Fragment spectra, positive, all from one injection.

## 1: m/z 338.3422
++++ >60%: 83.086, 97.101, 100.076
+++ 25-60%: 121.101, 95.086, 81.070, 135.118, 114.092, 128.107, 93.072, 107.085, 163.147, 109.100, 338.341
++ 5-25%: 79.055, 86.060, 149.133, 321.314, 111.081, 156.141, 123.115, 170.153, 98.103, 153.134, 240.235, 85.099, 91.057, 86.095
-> Likely formula C22H43NO ([M+H]+, ion C22H44NO+). (p = 0.94). RT 6.4 min.
Peak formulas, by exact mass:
- m/z 79.055 C6H7+
- m/z 81.070 C6H9+
- m/z 83.086 C6H11+
- m/z 86.060 C4H8NO+
- m/z 95.086 C7H11+
- m/z 97.101 C7H13+
- m/z 100.076 C5H10NO+
- m/z 107.085 C8H11+
- m/z 109.100 C8H13+
- m/z 111.081 C7H11O+
- m/z 114.092 C6H12NO+
- m/z 121.101 C9H13+
- m/z 128.107 C7H14NO+
- m/z 135.118 C10H15+
- m/z 149.133 C11H17+
- m/z 321.314 C22H41O+
- m/z 338.341 C22H44NO+ (precursor)

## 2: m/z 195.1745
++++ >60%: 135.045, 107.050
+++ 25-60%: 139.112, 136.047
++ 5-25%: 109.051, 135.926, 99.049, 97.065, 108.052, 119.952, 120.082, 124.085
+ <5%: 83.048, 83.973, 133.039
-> The ion is C13H23O+. This scan alone may not settle the call. Much of the strong signal is not assigned to this ion. RT 6.2 min.

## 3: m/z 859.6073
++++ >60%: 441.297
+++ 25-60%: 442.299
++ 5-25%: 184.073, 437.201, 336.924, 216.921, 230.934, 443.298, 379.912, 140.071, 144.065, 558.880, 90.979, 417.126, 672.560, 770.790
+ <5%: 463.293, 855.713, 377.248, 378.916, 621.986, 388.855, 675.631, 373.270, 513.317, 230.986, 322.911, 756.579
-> Tentatively Diisononyl phthalate, CC(C)CCCCCCOC(=O)c1ccccc1C(=O)OCCCCCCC(C)C or a related isomer (C26H42O4, [2M+Na]+). Another ion of the same compound would help confirm this. (p = 0.51). RT 6.3 min.
Peak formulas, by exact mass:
- m/z 90.979 C3NaO2+
- m/z 184.073 C9H12O4+•
- m/z 373.270 C22H38NaO3+
- m/z 377.248 C26H33O2+
- m/z 441.297 C26H42NaO4+
- m/z 443.298 C22H44NaO7+

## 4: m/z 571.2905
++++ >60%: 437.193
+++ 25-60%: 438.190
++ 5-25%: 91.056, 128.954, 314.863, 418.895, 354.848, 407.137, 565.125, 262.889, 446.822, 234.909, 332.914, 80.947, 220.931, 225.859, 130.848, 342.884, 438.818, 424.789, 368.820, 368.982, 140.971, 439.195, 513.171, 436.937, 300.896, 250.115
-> Ion formula probably C32H43O9+. This scan alone may not settle the call. RT 5.6 min.

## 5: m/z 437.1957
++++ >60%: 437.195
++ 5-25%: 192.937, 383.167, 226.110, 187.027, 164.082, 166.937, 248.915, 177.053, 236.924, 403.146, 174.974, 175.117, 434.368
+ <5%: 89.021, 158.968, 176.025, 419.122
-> Ion formula probably C24H30NaO6+. This scan alone may not settle the call. RT 5.5 min.

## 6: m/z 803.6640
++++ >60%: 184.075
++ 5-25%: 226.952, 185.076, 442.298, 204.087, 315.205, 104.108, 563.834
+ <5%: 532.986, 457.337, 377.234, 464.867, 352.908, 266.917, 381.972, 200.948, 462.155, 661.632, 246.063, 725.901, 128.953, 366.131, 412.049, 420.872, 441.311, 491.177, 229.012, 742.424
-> Ion formula probably C45H92N2O7P+. (p = 0.76). RT 6.3 min.
Peak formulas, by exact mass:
- m/z 184.075 C12H10NO+
- m/z 315.205 C12H32N2O5P+

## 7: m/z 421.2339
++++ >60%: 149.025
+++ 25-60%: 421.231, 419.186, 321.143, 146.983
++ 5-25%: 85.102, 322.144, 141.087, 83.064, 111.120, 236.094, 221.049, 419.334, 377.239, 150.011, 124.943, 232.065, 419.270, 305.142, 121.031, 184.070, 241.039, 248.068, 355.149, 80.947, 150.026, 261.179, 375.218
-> The ion is C18H39NaO7P+. This scan alone may not settle the call. Much of the strong signal is not assigned to this ion. RT 6.5 min.

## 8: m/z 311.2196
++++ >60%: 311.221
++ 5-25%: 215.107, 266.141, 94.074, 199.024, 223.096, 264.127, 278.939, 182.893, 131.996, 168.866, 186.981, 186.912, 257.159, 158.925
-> Ion formula probably C16H32NaO4+. Another ion of the same compound would help confirm this. RT 5.2 min.

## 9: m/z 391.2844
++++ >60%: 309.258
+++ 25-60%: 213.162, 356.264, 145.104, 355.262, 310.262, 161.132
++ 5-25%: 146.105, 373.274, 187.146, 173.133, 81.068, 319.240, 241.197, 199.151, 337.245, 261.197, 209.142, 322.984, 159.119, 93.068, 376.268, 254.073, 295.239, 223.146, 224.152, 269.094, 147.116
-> The ion is C24H39O4+. Much of the strong signal is not assigned to this ion. RT 5.5 min.

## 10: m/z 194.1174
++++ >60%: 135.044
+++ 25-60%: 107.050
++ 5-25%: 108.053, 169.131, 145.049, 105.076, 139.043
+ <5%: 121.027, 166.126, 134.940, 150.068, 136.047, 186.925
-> The ion is C11H16NO2+. This scan alone may not settle the call. (p = 0.98). RT 5.6 min.
Possible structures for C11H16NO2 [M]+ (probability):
- (4-carboxyphenyl)methyl-trimethylazanium, C[N+](C)(C)Cc1ccc(C(=O)O)cc1: 24%
- something else: 76%
Peak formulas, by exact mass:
- m/z 107.050 C7H7O+
- m/z 135.044 C8H7O2+

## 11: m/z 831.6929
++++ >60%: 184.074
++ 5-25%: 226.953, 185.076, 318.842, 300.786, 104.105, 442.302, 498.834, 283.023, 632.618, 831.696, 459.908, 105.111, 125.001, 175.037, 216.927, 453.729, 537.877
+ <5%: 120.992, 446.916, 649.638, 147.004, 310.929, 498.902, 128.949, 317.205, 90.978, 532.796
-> Ion formula probably C47H96N2O7P+. (p = 0.56). RT 6.3 min.
Peak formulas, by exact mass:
- m/z 125.001 C2H6O4P+
- m/z 175.037 C3H12O6P+
- m/z 184.074 C5H15NO4P+
- m/z 831.696 C47H96N2O7P+ (precursor)

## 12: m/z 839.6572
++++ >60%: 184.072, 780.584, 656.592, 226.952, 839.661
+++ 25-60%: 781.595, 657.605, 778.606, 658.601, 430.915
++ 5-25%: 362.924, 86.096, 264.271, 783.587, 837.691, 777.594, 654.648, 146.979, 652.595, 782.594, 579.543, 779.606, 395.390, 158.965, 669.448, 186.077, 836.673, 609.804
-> Ion formula probably C46H93N2NaO7P+. RT 6.6 min.

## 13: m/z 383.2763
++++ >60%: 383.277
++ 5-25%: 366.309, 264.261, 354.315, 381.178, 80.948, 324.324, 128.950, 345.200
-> Ion formula probably C20H40NaO5+. Another ion of the same compound would help confirm this. RT 6.3 min.

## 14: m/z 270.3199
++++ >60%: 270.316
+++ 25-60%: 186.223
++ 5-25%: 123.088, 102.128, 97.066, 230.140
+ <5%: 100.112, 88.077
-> No annotation. RT 6.2 min.

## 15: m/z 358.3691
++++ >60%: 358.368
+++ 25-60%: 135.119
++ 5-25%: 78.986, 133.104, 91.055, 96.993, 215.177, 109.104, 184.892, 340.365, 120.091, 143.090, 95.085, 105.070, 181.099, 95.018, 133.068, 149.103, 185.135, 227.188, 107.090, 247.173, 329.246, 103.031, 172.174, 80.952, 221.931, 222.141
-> Ion formula probably C22H48NO2+. This scan alone may not settle the call. Much of the strong signal is not assigned to this ion. RT 6.3 min.

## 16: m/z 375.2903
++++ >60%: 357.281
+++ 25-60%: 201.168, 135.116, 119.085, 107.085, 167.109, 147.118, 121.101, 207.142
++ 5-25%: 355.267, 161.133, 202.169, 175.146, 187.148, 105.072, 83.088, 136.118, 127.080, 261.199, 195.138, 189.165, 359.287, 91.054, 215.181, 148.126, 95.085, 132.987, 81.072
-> The ion is C24H39O3+. RT 5.8 min.

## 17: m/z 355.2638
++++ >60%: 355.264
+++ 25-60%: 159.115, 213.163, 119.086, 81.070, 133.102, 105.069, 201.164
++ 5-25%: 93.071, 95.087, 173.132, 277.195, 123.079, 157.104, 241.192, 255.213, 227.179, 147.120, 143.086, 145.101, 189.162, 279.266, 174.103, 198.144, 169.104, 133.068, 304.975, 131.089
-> The ion is C24H35O2+. RT 5.7 min.

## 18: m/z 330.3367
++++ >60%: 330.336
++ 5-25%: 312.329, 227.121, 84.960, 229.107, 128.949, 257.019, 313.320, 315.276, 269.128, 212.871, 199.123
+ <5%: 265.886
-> Ion formula probably C20H44NO2+. RT 5.8 min.

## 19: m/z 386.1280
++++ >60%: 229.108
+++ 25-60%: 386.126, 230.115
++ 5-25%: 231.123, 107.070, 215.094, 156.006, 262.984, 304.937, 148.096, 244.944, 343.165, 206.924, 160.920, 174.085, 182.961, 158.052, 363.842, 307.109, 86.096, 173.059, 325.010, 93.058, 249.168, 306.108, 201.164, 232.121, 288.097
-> Ion formula probably C18H20N5O3S+. (p = 0.54). RT 5.0 min.
Possible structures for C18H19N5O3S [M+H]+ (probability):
- COc1ccc(C)c(Nc2nccnc2NS(=O)(=O)c2cccc(N)c2)c1: 17%
- Cc1cc(C(=O)CSc2nnnn2C)c(C)n1-c1ccc2c(c1)OCCO2: 4%
- something else: 79%
Peak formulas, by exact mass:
- m/z 86.096 C5H12N+
- m/z 107.070 C4H11O3+
- m/z 215.094 C13H13NO2+•
- m/z 229.108 C12H13N4O+
- m/z 386.126 C18H20N5O3S+ (precursor)

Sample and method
Sample origin: Prevotella sp. oral taxon 472
Instrument: maXis
Sample metadata: material: bacterial culture; extract: methanol; medium: fecal culture medium with bile salts; strain: Prevotella sp. F0295; time: 72 h anaerobic incubation; method: polar C18 reverse phase, positive ESI, maXis Q-ToF
Study: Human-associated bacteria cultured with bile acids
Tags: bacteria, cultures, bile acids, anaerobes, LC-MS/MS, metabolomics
